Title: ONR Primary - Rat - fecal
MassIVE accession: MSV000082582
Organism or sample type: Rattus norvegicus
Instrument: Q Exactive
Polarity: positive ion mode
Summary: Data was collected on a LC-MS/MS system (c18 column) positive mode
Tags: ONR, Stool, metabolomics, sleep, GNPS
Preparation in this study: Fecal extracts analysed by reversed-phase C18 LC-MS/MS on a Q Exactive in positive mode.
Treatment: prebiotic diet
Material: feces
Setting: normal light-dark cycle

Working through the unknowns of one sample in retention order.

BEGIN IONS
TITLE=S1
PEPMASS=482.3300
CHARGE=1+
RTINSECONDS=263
75.0266 65 C3H7S+
77.0225 14 C2H5O3+
81.0699 9 C6H9+
92.0529 11 C3H10NS+
93.0701 10 C7H9+
95.0857 9 C7H11+
107.0855 7 C8H11+
108.0479 100 C3H10NOS+
161.1322 10 C12H17+
199.1476 8 C15H19+
213.1641 10 C16H21+
339.2691 9 C24H35O+
354.2515 8
382.3120 29 C26H40NO+
400.3229 27 C26H42NO2+ loss of CH6O2S
418.3349 11
446.3094 41 C27H44NO2S+ loss of 2 H2O
464.3242 9
END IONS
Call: Likely formula C27H47NO4S ([M+H]+, ion C27H48NO4S+). Class: Steroids and steroid derivatives. Confidence 0.86.
Candidates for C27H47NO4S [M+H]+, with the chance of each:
- 0.10 CC(CCC(=O)NCCS(C)=O)C1CCC2C3C(O)CC4CC(O)CCC4(C)C3CCC12C
- 0.08 CC(CCC(=O)NCCS(C)=O)C1CCC2C3CCC4CC(O)CCC4(C)C3CC(O)C12C
- 0.05 CSCCNC(=O)CCC(C)C1CCC2C3C(O)CC4CC(O)CCC4(C)C3CC(O)C12C
- 0.03 CSCCNC(=O)CCC(C)C1CCC2C3C(O)C(O)C4CC(O)CCC4(C)C3CCC12C
- 0.03 CC(CCC(=O)NCCS(C)=O)C1CCC2C3CC(O)C4CC(O)CCC4(C)C3CCC12C (in silico)
- 0.71 not listed

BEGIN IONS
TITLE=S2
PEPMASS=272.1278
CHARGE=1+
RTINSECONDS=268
81.0702 5 C6H9+
95.0856 5 C7H11+
107.0851 6 C8H11+
131.0858 5 C10H11+
133.1009 4 C10H13+
135.1173 4 C10H15+
145.1015 12 C11H13+
147.1169 13 C11H15+
159.1176 5 C12H15+
161.1324 10
171.1168 4 C13H15+
185.1331 5 C14H17+ loss of C2HNO3
192.9109 5
201.1652 9
253.1952 14
254.1987 5
255.2108 12
272.1279 100 precursor
END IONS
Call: Likely formula C16H17NO3 ([M+H]+, ion C16H18NO3+). Confidence 0.73.

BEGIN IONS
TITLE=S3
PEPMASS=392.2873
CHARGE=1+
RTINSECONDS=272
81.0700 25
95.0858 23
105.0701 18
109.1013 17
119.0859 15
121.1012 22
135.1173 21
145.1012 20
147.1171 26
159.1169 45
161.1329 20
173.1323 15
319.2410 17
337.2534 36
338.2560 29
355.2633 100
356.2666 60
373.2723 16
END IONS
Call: Likely formula C24H38O4 ([M+H]+, ion C24H39O4+). Class: Steroids and steroid derivatives. The selected precursor is its M+1 isotope peak. Confidence 0.76.

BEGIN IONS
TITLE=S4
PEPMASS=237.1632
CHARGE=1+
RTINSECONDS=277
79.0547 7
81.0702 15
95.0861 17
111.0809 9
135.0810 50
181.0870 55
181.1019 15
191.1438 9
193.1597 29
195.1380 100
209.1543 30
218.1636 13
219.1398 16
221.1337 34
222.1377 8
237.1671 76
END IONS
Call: The ion is C18H21+. This scan alone may not settle the call.

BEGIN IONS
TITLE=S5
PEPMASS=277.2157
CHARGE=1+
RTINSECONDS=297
79.0546 38 C6H7+
81.0703 49 C6H9+
93.0700 56 C7H9+
95.0857 25 C7H11+
107.0858 55 C8H11+
121.1011 45 C9H13+
133.1008 18 C10H13+
135.0804 19 C9H11O+
135.1173 48 C10H15+
163.0762 19 C10H11O2+
165.0909 61 C10H13O2+
189.0918 22
215.1078 21
217.1233 17
231.1382 65
241.1232 22
259.1329 57
277.2163 100 precursor
END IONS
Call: The ion is C18H29O2+. Confidence 0.97.

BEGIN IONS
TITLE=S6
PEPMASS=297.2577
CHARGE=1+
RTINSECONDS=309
60.0450 8
67.0549 12 C5H7+
81.0704 15 C6H9+
95.0860 27 C7H11+
107.0859 12 C8H11+
109.1015 8 C8H13+
131.0857 8 C10H11+
135.1171 14 C10H15+
145.1015 14 C11H13+
147.1178 8 C11H15+
157.1013 7 C12H13+
209.1329 9
232.9286 8
251.1805 13
271.8770 6
280.2637 14
288.9083 8
297.2585 100 precursor
END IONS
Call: Best ion formula, uncertain: C22H33+. Confidence 0.70.

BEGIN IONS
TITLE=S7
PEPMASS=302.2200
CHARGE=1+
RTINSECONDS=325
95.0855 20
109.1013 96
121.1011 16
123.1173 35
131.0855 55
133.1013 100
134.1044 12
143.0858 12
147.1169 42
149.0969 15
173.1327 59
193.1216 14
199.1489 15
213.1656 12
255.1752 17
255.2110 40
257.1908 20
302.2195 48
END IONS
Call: Fragments with one fitting formula: 149.0969 C10H13O+, 147.1169 C11H15+, 133.1013 C10H13+, 123.1173 C9H15+, 121.1011 C9H13+, 109.1013 C8H13+, 95.0855 C7H11+.

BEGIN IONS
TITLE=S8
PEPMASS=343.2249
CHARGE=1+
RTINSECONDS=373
90.9766 6
97.0531 6
191.1041 26 C10H16NaO2+
343.2254 100 precursor
END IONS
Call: Best ion formula, uncertain: C20H32NaO3+. Another ion of the same compound would help confirm this. Confidence 0.70.

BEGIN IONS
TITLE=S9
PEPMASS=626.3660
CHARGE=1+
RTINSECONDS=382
53.0403 5
62.0605 22 C2H8NO+
86.0603 9 C4H8NO+
98.9841 6 H4O4P+
109.0284 8 C6H5O2+
207.0060 7 C6H8O6P+
225.0143 7
243.0259 8 C6H12O8P+
268.0590 11 C8H15NO7P+
286.0670 44
292.2993 100 C20H38N+
308.3183 6
310.3098 29 C20H40NO+
390.2770 12 C20H41NO4P+
478.3543 6 C28H48NO5+
534.3187 29 C26H49NO8P+ loss of C3H8O3
538.1622 5
611.4362 6
END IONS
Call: Best ion formula, uncertain: C29H57NO11P+. Confidence 0.57.

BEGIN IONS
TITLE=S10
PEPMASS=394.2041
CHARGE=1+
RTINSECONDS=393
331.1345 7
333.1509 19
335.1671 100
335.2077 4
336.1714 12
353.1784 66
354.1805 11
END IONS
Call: Ranked ion formulas (unconfirmed): C21H32NO4S+ (score 0.34, explains 60%).

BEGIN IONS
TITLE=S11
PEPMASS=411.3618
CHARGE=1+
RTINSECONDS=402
81.0701 11 C6H9+
95.0856 13 C7H11+
109.1013 6 C8H13+
149.0963 100 C10H13O+
END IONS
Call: Likely formula C29H46O ([M+H]+, ion C29H47O+). Class: Prenol lipids. Confidence 0.81.
Candidates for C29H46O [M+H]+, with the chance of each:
- 0.13 CC(C)=CCCC(C)CCCC(C)=CCCC1(C)CCc2cc(C)c(C)c(C)c2O1
- 0.07 CC(C)=CCCC(C)=CCCC(C)CCCC1(C)CCc2c(C)cc(C)c(C)c2O1 (in silico)
- 0.80 not listed

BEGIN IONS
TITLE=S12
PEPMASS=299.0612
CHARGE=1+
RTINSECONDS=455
53.9658 5
90.9765 9
111.8846 7
131.0850 12 C10H11+
145.1009 12 C11H13+
179.1109 8
225.8113 7
299.0617 100 precursor
END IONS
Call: Likely formula C12H15N2O3PS ([M+H]+, ion C12H16N2O3PS+). Confidence 0.74.
Candidates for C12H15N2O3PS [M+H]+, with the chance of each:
- 0.49 Quinalphos, CCOP(=S)(OCC)Oc1cnc2ccccc2n1
- 0.13 Phoxim, CCOP(=S)(OCC)ON=C(C#N)c1ccccc1
- 0.38 not listed

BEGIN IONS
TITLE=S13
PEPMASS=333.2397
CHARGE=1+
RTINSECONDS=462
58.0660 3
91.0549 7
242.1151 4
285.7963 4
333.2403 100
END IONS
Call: The ion is C19H34NaO3+. Another ion of the same compound would help confirm this.

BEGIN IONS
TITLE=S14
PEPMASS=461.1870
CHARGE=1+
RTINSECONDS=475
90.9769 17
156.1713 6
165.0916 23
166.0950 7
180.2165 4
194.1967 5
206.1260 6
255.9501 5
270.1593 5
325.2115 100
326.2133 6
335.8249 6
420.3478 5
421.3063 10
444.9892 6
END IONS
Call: Fragments with one fitting formula: 165.0916 C10H13O2+.

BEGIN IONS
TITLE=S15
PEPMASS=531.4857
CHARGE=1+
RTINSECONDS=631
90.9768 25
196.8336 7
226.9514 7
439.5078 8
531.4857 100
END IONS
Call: The ion is C32H64N2NaO2+. Another ion of the same compound would help confirm this.
